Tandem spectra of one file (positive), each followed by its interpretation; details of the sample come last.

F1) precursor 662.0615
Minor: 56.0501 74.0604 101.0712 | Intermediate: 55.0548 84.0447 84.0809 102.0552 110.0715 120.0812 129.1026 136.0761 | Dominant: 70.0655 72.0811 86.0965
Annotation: Small ions: 136.0761 C8H10NO+, 129.1026 C6H13N2O+, 120.0812 C8H10N+, 110.0715 C5H8N3+, 102.0552 C4H8NO2+, 101.0712 C4H9N2O+, 86.0965 C5H12N+, 84.0809 C5H10N+, 84.0447 C4H6NO+, 74.0604 C3H8NO+, 72.0811 C4H10N+, 70.0655 C4H8N+, 56.0501 C3H6N+, 55.0548 C4H7+. Elutes at 3.9 min.

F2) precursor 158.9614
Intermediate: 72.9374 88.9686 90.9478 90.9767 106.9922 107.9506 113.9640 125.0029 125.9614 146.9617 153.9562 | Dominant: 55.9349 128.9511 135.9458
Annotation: Reads as inorganic or metal-containing ion. Elutes at 4.2 min.

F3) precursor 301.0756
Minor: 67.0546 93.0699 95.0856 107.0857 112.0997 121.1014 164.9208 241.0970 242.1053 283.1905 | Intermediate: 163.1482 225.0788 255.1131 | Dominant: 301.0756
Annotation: Ion formula probably C18H15NaOP+. This ion alone may not settle the call. Elutes at 4.2 min.

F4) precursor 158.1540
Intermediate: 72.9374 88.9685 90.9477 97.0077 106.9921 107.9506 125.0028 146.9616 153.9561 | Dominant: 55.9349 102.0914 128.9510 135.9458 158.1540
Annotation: Composition C9H20NO+; not identified further. This scan alone may not settle the call. Much of the strong signal is not assigned to this ion. Elutes at 4.1 min.

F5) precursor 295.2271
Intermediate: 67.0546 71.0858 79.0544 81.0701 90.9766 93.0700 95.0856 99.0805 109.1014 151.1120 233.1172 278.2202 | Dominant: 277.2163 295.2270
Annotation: Ion C18H31O3+, likely [M+H]+ of C18H30O3; structure open. Elutes at 4.0 min.
Fragment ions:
  67.0546 C5H7+
  71.0858 C5H11+
  79.0544 C6H7+
  81.0701 C6H9+
  93.0700 C7H9+
  95.0856 C7H11+
  99.0805 C6H11O+
  109.1014 C8H13+
  151.1120 C10H15O+
  277.2163 C18H29O2+ (loss of H2O)
  295.2270 C18H31O3+ precursor

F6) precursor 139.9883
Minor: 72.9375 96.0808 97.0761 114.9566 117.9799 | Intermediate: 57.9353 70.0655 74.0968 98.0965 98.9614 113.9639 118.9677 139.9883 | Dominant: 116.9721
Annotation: Reads as inorganic or metal-containing ion. Elutes at 3.9 min.

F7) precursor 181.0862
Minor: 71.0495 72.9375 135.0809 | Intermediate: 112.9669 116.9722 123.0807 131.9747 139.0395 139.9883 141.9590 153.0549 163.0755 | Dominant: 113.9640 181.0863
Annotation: Ion C10H13O3+, likely [M+H]+ of C10H12O3; structure open. Elutes at 3.9 min.

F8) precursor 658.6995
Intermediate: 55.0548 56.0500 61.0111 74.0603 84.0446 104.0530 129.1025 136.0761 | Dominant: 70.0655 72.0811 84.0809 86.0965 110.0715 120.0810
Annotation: Small ions: 136.0761 C8H10NO+, 129.1025 C6H13N2O+, 120.0810 C8H10N+, 110.0715 C5H8N3+, 86.0965 C5H12N+, 84.0809 C5H10N+, 84.0446 C4H6NO+, 74.0603 C3H8NO+, 72.0811 C4H10N+, 70.0655 C4H8N+, 56.0500 C3H6N+, 55.0548 C4H7+. Ranked ion formulas (unconfirmed): C44H88N3+, score 0.19. Elutes at 3.8 min.

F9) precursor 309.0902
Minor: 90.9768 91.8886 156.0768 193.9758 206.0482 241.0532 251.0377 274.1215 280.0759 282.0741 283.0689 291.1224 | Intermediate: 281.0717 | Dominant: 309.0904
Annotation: Tentatively alprazolam, Cc1nnc2n1-c1ccc(Cl)cc1C(c1ccccc1)=NC2 (C17H13ClN4, [M+H]+). Elutes at 3.9 min.
Ranked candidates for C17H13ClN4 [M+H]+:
  alprazolam, Cc1nnc2n1-c1ccc(Cl)cc1C(c1ccccc1)=NC2 (0.64)
  other (0.36)
Fragment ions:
  206.0482 C10H9ClN3+
  241.0532 C14H10ClN2+ (loss of C3H4N2)
  251.0377 C15H8ClN2+ (loss of C2H6N2)
  274.1215 C17H14N4+•
  281.0717 C16H12ClN3+•
  309.0904 C17H14ClN4+ precursor

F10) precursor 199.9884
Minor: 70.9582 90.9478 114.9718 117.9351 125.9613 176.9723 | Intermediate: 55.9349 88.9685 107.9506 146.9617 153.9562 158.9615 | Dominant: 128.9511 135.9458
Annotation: Reads as inorganic or metal-containing ion. Elutes at 4.3 min.

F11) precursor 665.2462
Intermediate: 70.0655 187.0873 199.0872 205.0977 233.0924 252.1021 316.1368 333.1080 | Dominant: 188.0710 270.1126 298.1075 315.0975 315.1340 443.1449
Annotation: Small ions: 70.0655 C4H8N+. Elutes at 4.1 min.

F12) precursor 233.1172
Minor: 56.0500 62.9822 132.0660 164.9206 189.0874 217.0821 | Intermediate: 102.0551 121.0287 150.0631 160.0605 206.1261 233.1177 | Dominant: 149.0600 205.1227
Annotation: Tentatively 5-(4-ethoxyphenyl)-3-methyl-5-oxopentanoic acid, CCOc1ccc(C(=O)CC(C)CC(=O)O)cc1 (C14H18O4, [M+H-H2O]+). Elutes at 4.1 min.
Ranked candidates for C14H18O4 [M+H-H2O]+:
  5-(4-ethoxyphenyl)-3-methyl-5-oxopentanoic acid, CCOc1ccc(C(=O)CC(C)CC(=O)O)cc1 (0.53)
  other (0.47)
Fragment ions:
  121.0287 C7H5O2+
  149.0600 C9H9O2+ (loss of C5H8O)
  205.1227 C13H17O2+ (loss of CO)
  233.1177 C14H17O3+ precursor

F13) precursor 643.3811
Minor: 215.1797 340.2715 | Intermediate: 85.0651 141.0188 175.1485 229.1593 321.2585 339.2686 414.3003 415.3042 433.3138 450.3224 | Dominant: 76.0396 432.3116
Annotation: [M+NH4]+ of C32H51NO11; a weak lead is Glycochenodeoxycholic acid 3-glucuronide, CC(CCC(=O)NCC(=O)O)C1CCC2C3C(O)CC4CC(OC5OC(C(=O)O)C(O)C(O)C5O)CCC4(C)C3CCC12C or something close to it. Class: Steroids and steroid derivatives. Elutes at 4.2 min.
Ranked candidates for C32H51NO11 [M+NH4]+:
  Glycochenodeoxycholic acid 3-glucuronide, CC(CCC(=O)NCC(=O)O)C1CCC2C3C(O)CC4CC(OC5OC(C(=O)O)C(O)C(O)C5O)CCC4(C)C3CCC12C (0.33)
  other (0.67)
Fragment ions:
  76.0396 C2H6NO2+
  85.0651 C5H9O+
  141.0188 C6H5O4+
  175.1485 C13H19+
  215.1797 C16H23+
  229.1593 C16H21O+
  321.2585 C24H33+
  339.2686 C24H35O+
  414.3003 C26H40NO3+
  432.3116 C26H42NO4+
  450.3224 C26H44NO5+

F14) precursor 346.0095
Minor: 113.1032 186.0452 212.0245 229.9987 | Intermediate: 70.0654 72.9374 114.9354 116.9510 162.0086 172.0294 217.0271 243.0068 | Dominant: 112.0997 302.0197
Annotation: Likely iron adduct ion: FeC10H14N2O8+. This scan alone may not settle the call. Elutes at 4.1 min.

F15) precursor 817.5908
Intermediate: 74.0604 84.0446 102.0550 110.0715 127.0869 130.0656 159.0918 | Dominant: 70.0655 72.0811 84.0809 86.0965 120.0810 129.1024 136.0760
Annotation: Small ions: 159.0918 C10H11N2+, 136.0760 C8H10NO+, 130.0656 C9H8N+, 129.1024 C6H13N2O+, 127.0869 C6H11N2O+, 120.0810 C8H10N+, 110.0715 C5H8N3+, 102.0550 C4H8NO2+, 86.0965 C5H12N+, 84.0809 C5H10N+, 84.0446 C4H6NO+, 74.0604 C3H8NO+, 72.0811 C4H10N+, 70.0655 C4H8N+. Elutes at 4.0 min.

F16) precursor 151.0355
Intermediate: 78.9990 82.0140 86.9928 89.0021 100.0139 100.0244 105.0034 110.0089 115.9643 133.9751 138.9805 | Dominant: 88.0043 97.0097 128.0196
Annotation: Likely magnesium adduct ion: MgC5H7N2O2+. This scan alone may not settle the call. Elutes at 4.1 min.

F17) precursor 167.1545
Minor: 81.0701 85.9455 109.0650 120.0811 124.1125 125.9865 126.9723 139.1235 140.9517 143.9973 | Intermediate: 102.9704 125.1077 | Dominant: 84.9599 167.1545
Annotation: Ion formula probably C10H19N2+. This spectrum alone may not be enough to confirm it. Elutes at 4.0 min.

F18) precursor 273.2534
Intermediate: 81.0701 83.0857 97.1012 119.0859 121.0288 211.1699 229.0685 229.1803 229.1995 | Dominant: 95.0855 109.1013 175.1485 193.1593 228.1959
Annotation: Precursor loses C2H7N to 228.1959. Small ions: 109.1013 C8H13+, 97.1012 C7H13+, 95.0855 C7H11+, 83.0857 C6H11+. Ranked ion formulas (unconfirmed): C15H33N2O2+, score 0.10. Elutes at 4.1 min.

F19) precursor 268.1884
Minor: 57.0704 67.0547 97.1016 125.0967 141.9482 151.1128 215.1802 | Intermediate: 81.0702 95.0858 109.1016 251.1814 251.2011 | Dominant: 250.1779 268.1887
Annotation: Precursor loses H2O to 250.1779. Small ions: 67.0547 C5H7+, 57.0704 C4H9+. Ranked ion formulas (unconfirmed): C13H27NNaO3+, score 0.21. Elutes at 4.2 min.

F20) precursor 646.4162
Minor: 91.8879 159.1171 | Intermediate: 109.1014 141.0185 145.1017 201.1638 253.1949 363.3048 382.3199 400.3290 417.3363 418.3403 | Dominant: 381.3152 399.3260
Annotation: Ion C33H60NO11+, likely [M+NH4]+ of C33H56O11; structure open. Elutes at 4.1 min.

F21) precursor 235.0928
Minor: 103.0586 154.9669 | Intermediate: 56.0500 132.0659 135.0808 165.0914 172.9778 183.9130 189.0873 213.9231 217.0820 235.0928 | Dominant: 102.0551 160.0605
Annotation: Tentatively Ethylenediaminetriacetic acid, O=C(O)CNCCN(CC(=O)O)CC(=O)O (C8H14N2O6, [M+H]+). Elutes at 4.2 min.
Ranked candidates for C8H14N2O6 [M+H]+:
  Ethylenediaminetriacetic acid, O=C(O)CNCCN(CC(=O)O)CC(=O)O (0.66)
  other (0.34)
Fragment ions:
  56.0500 C3H6N+
  102.0551 C4H8NO2+
  132.0659 C5H10NO3+
  160.0605 C6H10NO4+ (loss of C2H5NO2)
  189.0873 C7H13N2O4+ (loss of CH2O2)
  217.0820 C8H13N2O5+ (loss of H2O)
  235.0928 C8H15N2O6+ precursor

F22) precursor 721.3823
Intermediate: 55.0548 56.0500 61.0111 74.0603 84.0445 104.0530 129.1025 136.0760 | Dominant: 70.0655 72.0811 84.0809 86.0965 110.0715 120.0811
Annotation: Small ions: 136.0760 C8H10NO+, 129.1025 C6H13N2O+, 120.0811 C8H10N+, 110.0715 C5H8N3+, 86.0965 C5H12N+, 84.0809 C5H10N+, 84.0445 C4H6NO+, 74.0603 C3H8NO+, 72.0811 C4H10N+, 70.0655 C4H8N+, 56.0500 C3H6N+, 55.0548 C4H7+. Ranked ion formulas (unconfirmed): C40H57N4O4S2+, score 0.09. Elutes at 4.0 min.

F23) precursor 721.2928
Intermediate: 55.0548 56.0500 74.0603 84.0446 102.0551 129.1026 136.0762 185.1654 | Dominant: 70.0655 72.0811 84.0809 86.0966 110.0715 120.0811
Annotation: Small ions: 136.0762 C8H10NO+, 129.1026 C6H13N2O+, 120.0811 C8H10N+, 110.0715 C5H8N3+, 102.0551 C4H8NO2+, 86.0966 C5H12N+, 84.0809 C5H10N+, 84.0446 C4H6NO+, 74.0603 C3H8NO+, 72.0811 C4H10N+, 70.0655 C4H8N+, 56.0500 C3H6N+, 55.0548 C4H7+. Elutes at 4.0 min.

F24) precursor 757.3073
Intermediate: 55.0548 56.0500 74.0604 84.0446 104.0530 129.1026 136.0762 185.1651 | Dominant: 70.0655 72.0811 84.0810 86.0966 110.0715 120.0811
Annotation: Small ions: 136.0762 C8H10NO+, 129.1026 C6H13N2O+, 120.0811 C8H10N+, 110.0715 C5H8N3+, 86.0966 C5H12N+, 84.0810 C5H10N+, 84.0446 C4H6NO+, 74.0604 C3H8NO+, 72.0811 C4H10N+, 70.0655 C4H8N+, 56.0500 C3H6N+, 55.0548 C4H7+. Elutes at 4.1 min.

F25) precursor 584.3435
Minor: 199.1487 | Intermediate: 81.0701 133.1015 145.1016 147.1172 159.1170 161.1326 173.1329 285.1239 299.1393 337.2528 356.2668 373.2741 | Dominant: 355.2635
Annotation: Ion C30H50NO10+, likely [M+NH4]+ of C30H46O10; structure open. Elutes at 3.9 min.
Fragment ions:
  81.0701 C6H9+
  133.1015 C10H13+
  145.1016 C11H13+
  147.1172 C11H15+
  159.1170 C12H15+
  161.1326 C12H17+
  173.1329 C13H17+
  199.1487 C15H19+
  355.2635 C24H35O2+
  373.2741 C24H37O3+

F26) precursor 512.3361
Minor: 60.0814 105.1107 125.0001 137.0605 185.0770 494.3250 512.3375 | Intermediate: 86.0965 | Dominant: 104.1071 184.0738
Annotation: Tentatively the lipid LPC 16:0;O (C24H50NO8P, [M+H]+). Elutes at 4.1 min.
Fragment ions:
  60.0814 C3H10N+
  86.0965 C5H12N+
  104.1071 C5H14NO+
  125.0001 C2H6O4P+
  184.0738 C5H15NO4P+
  512.3375 C24H51NO8P+ precursor

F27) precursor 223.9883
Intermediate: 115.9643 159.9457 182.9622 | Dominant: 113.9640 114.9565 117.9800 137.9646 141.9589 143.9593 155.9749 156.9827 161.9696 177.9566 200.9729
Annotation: Reads as inorganic or metal-containing ion. Elutes at 4.1 min.

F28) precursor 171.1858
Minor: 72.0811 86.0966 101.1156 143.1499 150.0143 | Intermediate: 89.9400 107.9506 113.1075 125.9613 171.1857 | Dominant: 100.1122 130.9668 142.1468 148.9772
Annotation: Composition C10H23N2+; not identified further. This scan alone may not settle the call. Much of the strong signal is not assigned to this ion. Elutes at 3.9 min.

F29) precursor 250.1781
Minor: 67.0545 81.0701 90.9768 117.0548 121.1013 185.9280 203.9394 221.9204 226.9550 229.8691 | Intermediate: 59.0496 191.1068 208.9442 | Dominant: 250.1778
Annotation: Composition C13H25NNaO2+; not identified further. This ion alone may not settle the call. Elutes at 4.0 min.

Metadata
Organism or sample type: Homo sapiens
Acquired on: Q Exactive
Study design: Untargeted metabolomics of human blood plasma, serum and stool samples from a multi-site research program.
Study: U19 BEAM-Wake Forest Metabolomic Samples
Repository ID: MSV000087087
